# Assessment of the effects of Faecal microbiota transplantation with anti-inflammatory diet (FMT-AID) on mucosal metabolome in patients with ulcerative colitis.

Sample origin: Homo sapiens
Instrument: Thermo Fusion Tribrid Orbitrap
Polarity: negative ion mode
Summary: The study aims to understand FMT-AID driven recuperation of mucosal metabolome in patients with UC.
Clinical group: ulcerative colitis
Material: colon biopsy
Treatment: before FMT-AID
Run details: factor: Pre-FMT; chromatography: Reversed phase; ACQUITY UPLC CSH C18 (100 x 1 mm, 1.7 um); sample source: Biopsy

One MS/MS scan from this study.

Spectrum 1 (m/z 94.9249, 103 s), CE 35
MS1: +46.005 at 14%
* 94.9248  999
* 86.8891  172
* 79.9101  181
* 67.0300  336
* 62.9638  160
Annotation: Likely inorganic or metal-containing ion.
